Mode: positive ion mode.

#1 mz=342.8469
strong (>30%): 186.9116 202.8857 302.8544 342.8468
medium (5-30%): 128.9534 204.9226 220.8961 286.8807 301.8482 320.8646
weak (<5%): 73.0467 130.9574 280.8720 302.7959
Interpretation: Reads as inorganic or metal-containing ion. RT 968 s. Energy setting: 40.

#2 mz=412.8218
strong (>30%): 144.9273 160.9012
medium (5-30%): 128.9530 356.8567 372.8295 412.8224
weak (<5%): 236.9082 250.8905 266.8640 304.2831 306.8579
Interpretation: Reads as inorganic or metal-containing ion. RT 968 s. Energy setting: 40.

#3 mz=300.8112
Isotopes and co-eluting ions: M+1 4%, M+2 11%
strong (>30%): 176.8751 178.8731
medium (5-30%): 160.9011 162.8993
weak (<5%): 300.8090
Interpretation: Reads as inorganic or metal-containing ion. RT 972 s. Energy setting: 40.

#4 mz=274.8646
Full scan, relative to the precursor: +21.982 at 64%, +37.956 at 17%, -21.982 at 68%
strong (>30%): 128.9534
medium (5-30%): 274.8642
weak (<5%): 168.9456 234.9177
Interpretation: Reads as inorganic or metal-containing ion. RT 969 s. Energy setting: 40.

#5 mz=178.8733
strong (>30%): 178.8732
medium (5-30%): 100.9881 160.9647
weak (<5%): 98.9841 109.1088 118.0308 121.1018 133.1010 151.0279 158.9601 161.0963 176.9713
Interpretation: Reads as inorganic or metal-containing ion. RT 970 s. Energy setting: 40.

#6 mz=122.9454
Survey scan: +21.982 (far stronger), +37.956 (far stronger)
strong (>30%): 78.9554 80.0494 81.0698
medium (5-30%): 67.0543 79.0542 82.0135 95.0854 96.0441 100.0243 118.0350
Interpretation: Mass differences fit CO2 to 78.9554. RT 969 s. Energy setting: 40.

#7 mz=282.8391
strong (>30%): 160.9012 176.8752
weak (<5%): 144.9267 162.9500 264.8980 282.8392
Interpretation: Reads as inorganic or metal-containing ion. RT 969 s. Energy setting: 40.

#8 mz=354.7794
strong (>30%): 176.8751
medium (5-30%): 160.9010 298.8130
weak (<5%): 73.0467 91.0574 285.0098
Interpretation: Reads as inorganic or metal-containing ion. RT 972 s. Energy setting: 40.

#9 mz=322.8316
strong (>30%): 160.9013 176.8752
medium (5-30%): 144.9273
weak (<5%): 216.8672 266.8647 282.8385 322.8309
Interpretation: Reads as inorganic or metal-containing ion. RT 969 s. Energy setting: 40.

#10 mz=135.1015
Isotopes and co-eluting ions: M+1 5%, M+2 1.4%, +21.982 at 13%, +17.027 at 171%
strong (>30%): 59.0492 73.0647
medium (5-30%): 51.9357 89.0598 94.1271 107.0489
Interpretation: [M+H]+ of C6H14O3; a weak lead is Diglyme, COCCOCCOC or something close to it. Likely class: Organooxygen compounds. RT 968 s. Energy setting: 40.
Candidates for C6H14O3 [M+H]+, with the chance of each: Diglyme, COCCOCCOC: 40% | other: 60%
Peaks: 89.0598 C4H9O2+ (loss of C2H6O) | 73.0647 C4H9O+ (loss of C2H6O2) | 59.0492 C3H7O+ (loss of C3H8O2)

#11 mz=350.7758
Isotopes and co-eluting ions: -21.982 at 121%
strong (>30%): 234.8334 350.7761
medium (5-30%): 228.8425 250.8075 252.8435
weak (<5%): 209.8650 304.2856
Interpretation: Reads as inorganic or metal-containing ion. RT 973 s. Energy setting: 40.

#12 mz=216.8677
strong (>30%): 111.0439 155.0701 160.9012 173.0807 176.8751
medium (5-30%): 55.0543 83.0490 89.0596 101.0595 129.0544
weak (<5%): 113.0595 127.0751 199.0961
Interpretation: Unknown. The spectrum may be mixed. RT 969 s. Energy setting: 40.

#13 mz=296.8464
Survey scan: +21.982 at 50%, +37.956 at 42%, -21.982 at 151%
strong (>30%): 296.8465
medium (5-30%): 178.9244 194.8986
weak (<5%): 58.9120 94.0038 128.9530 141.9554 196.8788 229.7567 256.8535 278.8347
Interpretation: Reads as inorganic or metal-containing ion. RT 970 s. Energy setting: 40.

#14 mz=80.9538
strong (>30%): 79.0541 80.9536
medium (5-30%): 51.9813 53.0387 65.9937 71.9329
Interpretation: Unassigned. RT 969 s. Energy setting: 40.

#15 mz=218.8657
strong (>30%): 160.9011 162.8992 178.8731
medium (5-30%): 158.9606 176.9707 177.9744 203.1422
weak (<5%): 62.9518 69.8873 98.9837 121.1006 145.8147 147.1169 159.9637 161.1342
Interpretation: Reads as inorganic or metal-containing ion. RT 972 s. Energy setting: 40.

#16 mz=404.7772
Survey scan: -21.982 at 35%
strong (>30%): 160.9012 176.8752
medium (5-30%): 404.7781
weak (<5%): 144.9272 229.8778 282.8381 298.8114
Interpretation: Reads as inorganic or metal-containing ion. RT 971 s. Energy setting: 40.

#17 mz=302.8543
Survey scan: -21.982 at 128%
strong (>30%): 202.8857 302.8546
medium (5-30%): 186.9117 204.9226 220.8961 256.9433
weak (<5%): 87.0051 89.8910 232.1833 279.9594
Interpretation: Reads as inorganic or metal-containing ion. RT 967 s. Energy setting: 40.

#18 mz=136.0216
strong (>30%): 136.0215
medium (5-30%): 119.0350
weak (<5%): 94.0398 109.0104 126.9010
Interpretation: Best ion formula, uncertain: C7H6NS+. The spectrum may be mixed. RT 969 s. Energy setting: 40.

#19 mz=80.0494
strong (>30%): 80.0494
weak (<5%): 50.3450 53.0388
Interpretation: Ion formula C5H6N+; adduct and structure open. Possibly formed in the source. The spectrum may be mixed. RT 973 s. Energy setting: 40.

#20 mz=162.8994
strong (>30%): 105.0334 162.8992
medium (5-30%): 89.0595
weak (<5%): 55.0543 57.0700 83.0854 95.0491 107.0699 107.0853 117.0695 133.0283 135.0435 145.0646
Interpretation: Unknown. The spectrum may be mixed. RT 968 s. Energy setting: 40.

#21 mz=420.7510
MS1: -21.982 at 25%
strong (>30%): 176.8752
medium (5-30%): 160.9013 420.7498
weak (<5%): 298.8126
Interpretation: Reads as inorganic or metal-containing ion. RT 971 s. Energy setting: 40.

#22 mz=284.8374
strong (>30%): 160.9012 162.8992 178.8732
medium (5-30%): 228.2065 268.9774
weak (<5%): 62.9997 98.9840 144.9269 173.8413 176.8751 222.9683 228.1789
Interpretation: Reads as inorganic or metal-containing ion. RT 971 s. Energy setting: 40.

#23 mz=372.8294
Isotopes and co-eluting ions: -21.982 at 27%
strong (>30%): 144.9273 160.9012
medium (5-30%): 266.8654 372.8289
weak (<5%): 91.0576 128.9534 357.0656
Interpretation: Reads as inorganic or metal-containing ion. RT 968 s. Energy setting: 40.

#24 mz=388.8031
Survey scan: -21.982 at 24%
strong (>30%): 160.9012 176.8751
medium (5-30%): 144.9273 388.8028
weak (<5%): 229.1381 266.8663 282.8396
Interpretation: Reads as inorganic or metal-containing ion. RT 970 s. Energy setting: 40.

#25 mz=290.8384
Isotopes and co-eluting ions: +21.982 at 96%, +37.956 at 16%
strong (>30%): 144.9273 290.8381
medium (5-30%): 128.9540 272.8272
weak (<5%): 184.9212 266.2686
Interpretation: Reads as inorganic or metal-containing ion. RT 971 s. Energy setting: 40.

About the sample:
Acquired on: Thermo Q Exactive HF-X Orbitrap
Run details: method: data-dependent MS/MS, positive mode; run type: pooled QC; material: Brain; chromatography: HILIC; SeQuant ZIC- pHILIC (150 x 2.1mm,5um)
Project: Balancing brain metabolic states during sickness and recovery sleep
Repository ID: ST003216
